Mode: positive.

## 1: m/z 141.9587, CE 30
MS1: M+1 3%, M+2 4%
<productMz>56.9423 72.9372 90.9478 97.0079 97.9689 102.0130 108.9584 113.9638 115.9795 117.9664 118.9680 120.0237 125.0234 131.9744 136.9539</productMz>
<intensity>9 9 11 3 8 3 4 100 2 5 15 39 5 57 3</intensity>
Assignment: Likely inorganic or metal-containing ion. Retention 2.7 min.

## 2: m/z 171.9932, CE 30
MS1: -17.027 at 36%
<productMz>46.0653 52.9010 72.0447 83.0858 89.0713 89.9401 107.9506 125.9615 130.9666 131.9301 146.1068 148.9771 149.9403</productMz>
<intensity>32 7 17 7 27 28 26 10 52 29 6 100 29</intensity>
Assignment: Likely inorganic or metal-containing ion. Retention 2.7 min.

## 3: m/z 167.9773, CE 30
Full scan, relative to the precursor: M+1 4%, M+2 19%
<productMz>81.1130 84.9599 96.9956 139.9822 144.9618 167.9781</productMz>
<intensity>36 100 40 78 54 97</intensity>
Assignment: Likely inorganic or metal-containing ion. Retention 2.7 min.

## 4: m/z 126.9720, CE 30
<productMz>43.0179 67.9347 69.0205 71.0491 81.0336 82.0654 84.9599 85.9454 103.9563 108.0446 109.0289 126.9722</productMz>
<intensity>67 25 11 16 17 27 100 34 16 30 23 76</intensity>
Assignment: Likely inorganic or metal-containing ion. The spectrum may be mixed. Retention 2.7 min.

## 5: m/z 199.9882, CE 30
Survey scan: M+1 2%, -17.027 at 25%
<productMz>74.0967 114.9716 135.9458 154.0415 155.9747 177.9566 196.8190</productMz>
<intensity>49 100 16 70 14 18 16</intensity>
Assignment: Likely iron adduct ion: FeC5H8N2O3+. Retention 2.7 min.

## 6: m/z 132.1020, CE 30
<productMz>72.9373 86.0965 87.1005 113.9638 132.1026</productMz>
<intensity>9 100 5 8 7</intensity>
<ion>"" "C5H12N+ loss of CH2O2" "" "" "C6H14NO2+ precursor"</ion>
Assignment: Tentatively Leucine, CC(C)CC(N)C(=O)O or a related isomer (C6H13NO2, [M+H]+). The spectrum may be mixed. Retention 2.7 min.
Structure candidates for C6H13NO2 [M+H]+, most likely first: Leucine, CC(C)CC(N)C(=O)O 0.61; Isoleucine, CCC(C)C(N)C(=O)O 0.07; none of these 0.32

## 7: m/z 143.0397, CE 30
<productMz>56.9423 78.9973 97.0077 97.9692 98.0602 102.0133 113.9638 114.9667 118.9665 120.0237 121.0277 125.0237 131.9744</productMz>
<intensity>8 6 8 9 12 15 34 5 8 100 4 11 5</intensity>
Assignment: Small ions: 98.0602 C5H8NO+. The spectrum may be mixed. Retention 2.7 min.

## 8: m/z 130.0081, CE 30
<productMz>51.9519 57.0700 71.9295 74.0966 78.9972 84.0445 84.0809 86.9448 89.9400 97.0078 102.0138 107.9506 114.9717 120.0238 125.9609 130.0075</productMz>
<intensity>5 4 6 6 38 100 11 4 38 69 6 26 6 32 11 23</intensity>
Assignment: Likely aluminium adduct ion: AlC3H5NO3+. The spectrum may be mixed. Retention 2.7 min.

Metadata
Instrument: Thermo Orbitrap Exploris 120
Run details: method: positive ion mode; strain: isolate CR2; treatment: thermophilic isolate inoculated, 55 C for 48 hours; material: sterilized milk culture; group: thermophile; chromatography: Reversed phase; ACQUITY UPLC HSS T3 (150 x 2.1mm,1.8um)
Dataset: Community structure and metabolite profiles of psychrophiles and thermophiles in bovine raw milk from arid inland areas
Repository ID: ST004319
